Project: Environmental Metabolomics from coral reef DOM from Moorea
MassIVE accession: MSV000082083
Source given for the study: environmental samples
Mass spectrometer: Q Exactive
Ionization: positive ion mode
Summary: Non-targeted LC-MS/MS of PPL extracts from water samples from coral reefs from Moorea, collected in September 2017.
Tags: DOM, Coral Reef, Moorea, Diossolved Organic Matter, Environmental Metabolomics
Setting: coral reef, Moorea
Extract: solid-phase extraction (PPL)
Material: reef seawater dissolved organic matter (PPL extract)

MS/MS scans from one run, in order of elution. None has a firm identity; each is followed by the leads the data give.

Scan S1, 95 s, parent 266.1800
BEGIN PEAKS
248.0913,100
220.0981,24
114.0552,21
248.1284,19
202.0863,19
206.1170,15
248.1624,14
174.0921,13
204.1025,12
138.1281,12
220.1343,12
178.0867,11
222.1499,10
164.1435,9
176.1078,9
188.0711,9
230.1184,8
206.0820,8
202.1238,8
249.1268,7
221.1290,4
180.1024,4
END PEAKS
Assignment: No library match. Formula: undetermined.

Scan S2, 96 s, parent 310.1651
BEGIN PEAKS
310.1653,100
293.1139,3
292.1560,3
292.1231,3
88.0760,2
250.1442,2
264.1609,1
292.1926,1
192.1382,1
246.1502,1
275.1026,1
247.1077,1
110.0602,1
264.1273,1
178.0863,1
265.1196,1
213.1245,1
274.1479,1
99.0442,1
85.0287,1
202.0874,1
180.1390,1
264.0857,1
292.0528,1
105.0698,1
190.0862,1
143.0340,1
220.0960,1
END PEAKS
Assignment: The ion is C16H24NO5+. This ion alone may not settle the call. Estimated probability 0.96.

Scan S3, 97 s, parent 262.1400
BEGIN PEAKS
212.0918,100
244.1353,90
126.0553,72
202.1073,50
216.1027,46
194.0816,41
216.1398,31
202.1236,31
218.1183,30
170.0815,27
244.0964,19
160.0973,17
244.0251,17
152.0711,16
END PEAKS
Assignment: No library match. Formula: undetermined. Fragments with one fitting formula: 170.0815 C8H12NO3+, 160.0973 C7H14NO3+, 152.0711 C8H10NO2+, 126.0553 C6H8NO2+.

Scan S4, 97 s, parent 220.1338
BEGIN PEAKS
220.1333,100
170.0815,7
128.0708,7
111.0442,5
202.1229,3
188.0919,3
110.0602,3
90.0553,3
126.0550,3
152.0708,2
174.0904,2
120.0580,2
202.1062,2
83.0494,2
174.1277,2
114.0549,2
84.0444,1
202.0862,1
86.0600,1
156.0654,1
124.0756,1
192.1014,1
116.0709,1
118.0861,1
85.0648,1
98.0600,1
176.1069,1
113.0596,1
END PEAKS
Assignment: Fragment formulas: 128.0708 C6H10NO2+, 111.0442 C6H7O2+. Ion C13H18NO2+, likely [M+H]+ of C13H17NO2; structure open. Estimated probability 0.78.

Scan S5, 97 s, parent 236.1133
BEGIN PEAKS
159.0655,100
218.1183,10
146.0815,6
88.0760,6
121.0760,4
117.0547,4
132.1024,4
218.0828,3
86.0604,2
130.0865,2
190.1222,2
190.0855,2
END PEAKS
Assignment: Likely triacetin, CC(=O)OCC(COC(C)=O)OC(C)=O (C9H14O6, [M+NH4]+). Estimated probability 0.80.
Possible structures for C9H14O6 [M+NH4]+ (probability): 0.80 triacetin, CC(=O)OCC(COC(C)=O)OC(C)=O; 0.04 1,1-diacetyloxypropan-2-yl acetate, CC(=O)OC(C)C(OC(C)=O)OC(C)=O; 0.16 something else

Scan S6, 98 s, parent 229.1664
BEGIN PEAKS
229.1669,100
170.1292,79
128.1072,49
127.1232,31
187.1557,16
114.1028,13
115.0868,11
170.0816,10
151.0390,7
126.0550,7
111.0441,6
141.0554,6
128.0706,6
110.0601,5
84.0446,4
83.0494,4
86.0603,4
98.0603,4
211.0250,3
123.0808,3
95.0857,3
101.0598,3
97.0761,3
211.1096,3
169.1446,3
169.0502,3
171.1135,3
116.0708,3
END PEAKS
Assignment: Fragments: 187.1557 C8H19N4O+, 170.1292 C8H16N3O+, 128.1072 C7H14NO+, 127.1232 C7H15N2+. Ion C10H21N4O2+, likely [M+H]+ of C10H20N4O2; structure open. Estimated probability 0.86.

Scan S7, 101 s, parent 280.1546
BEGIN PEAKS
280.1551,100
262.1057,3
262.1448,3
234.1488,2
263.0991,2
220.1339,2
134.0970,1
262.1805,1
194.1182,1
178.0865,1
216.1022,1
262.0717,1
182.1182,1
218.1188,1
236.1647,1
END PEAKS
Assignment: Peaks explained: 262.1448 C15H20NO3+, 234.1488 C14H20NO2+, 220.1339 C13H18NO2+, 134.0970 C9H12N+. The ion is C15H22NO4+. Estimated probability 0.99.

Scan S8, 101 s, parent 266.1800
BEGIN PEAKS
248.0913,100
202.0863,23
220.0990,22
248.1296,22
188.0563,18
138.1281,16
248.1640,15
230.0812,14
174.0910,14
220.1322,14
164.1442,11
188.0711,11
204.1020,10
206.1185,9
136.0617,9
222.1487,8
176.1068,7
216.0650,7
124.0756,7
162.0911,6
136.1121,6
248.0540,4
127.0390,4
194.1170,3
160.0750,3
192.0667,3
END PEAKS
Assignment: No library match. Formula: undetermined.

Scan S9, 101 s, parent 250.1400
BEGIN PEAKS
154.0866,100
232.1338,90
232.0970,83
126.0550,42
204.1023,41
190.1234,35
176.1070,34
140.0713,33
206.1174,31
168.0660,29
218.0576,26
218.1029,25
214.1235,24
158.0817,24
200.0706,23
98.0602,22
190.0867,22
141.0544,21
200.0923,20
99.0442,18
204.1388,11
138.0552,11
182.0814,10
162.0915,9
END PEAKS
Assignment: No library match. Formula: undetermined. Fragments with one fitting formula: 158.0817 C7H12NO3+, 154.0866 C8H12NO2+, 126.0550 C6H8NO2+, 99.0442 C5H7O2+, 98.0602 C5H8NO+.

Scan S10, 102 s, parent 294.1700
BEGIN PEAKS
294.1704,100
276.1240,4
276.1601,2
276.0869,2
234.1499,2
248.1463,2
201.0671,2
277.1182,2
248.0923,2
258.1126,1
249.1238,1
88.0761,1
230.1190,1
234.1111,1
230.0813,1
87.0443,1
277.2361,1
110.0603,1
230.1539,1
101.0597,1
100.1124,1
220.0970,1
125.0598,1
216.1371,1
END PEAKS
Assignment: Best ion formula, uncertain: C16H24NO4+.

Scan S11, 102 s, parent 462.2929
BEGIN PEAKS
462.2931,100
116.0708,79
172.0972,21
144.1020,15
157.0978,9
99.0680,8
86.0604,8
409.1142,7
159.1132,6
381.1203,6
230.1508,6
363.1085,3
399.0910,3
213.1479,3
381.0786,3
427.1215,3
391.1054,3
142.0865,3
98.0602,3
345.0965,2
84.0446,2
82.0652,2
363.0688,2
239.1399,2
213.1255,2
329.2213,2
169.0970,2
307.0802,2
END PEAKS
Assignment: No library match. Formula: undetermined. Fragments with one fitting formula: 172.0972 C8H14NO3+, 159.1132 C7H15N2O2+, 157.0978 C7H13N2O2+, 144.1020 C7H14NO2+, 116.0708 C5H10NO2+, 86.0604 C4H8NO+.

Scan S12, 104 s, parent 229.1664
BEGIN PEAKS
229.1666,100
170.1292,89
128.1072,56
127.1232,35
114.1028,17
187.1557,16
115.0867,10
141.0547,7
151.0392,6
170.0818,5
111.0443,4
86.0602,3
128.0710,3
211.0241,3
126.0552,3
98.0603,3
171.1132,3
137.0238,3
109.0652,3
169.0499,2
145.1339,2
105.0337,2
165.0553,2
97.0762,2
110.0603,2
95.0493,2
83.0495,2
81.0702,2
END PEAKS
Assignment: Peaks explained: 187.1557 C8H19N4O+, 170.1292 C8H16N3O+, 128.1072 C7H14NO+, 127.1232 C7H15N2+, 115.0867 C5H11N2O+, 114.1028 C5H12N3+. Ion C10H21N4O2+, likely [M+H]+ of C10H20N4O2; structure open. Estimated probability 0.86.

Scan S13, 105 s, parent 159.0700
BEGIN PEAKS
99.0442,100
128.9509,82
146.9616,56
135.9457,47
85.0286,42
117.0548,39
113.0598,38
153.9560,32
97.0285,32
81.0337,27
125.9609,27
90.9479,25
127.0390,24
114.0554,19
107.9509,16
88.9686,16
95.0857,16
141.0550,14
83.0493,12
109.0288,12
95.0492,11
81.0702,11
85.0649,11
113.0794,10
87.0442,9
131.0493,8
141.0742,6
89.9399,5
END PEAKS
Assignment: Reads as inorganic or metal-containing ion. A better scan would help confirm this. Estimated probability 0.78.

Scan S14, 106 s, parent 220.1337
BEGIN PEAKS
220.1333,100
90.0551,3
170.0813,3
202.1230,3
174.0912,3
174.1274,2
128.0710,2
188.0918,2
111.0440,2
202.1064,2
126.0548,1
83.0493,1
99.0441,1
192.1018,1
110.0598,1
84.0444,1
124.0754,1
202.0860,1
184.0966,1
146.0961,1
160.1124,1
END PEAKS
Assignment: Ion C13H18NO2+, likely [M+H]+ of C13H17NO2; structure open. Estimated probability 0.79.

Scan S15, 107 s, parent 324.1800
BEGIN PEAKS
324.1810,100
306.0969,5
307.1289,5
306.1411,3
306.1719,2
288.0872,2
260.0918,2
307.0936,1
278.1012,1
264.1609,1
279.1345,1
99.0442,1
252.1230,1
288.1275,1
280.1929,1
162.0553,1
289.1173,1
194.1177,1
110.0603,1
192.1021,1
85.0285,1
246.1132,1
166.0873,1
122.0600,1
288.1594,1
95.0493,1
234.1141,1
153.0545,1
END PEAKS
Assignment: Best ion formula, uncertain: C17H26NO5+. A better scan would help confirm this.

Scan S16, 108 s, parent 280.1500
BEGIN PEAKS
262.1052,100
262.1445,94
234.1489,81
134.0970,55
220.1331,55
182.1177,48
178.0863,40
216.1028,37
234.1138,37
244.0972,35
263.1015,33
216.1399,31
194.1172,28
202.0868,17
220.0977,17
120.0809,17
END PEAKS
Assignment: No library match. Formula: undetermined. Fragments with one fitting formula: 134.0970 C9H12N+.

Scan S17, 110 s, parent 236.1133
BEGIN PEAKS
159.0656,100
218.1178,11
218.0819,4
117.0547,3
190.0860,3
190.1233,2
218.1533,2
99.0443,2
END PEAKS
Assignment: Likely triacetin, CC(=O)OCC(COC(C)=O)OC(C)=O (C9H14O6, [M+NH4]+). Estimated probability 0.81.
Possible structures for C9H14O6 [M+NH4]+ (probability): 0.81 triacetin, CC(=O)OCC(COC(C)=O)OC(C)=O; 0.04 1,1-diacetyloxypropan-2-yl acetate, CC(=O)OC(C)C(OC(C)=O)OC(C)=O; 0.15 something else

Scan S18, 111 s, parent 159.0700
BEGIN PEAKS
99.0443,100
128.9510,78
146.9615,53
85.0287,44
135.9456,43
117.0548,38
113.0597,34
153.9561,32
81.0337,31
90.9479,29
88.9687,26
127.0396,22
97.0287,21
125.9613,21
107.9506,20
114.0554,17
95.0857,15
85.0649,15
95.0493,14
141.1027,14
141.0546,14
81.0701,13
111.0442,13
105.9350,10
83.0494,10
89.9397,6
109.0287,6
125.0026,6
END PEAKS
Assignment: Reads as inorganic or metal-containing ion. A better scan would help confirm this. Estimated probability 0.78.

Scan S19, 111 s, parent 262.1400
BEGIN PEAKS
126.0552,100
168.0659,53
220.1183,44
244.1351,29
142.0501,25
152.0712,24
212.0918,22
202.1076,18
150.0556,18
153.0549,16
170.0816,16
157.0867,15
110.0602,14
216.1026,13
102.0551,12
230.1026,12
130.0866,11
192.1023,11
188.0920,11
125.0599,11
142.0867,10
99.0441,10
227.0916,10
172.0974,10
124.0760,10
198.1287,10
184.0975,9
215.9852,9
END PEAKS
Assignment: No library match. Formula: undetermined. Fragments with one fitting formula: 170.0816 C8H12NO3+, 168.0659 C8H10NO3+, 157.0867 C8H13O3+, 153.0549 C8H9O3+, 152.0712 C8H10NO2+, 142.0501 C6H8NO3+, 126.0552 C6H8NO2+, 110.0602 C6H8NO+.
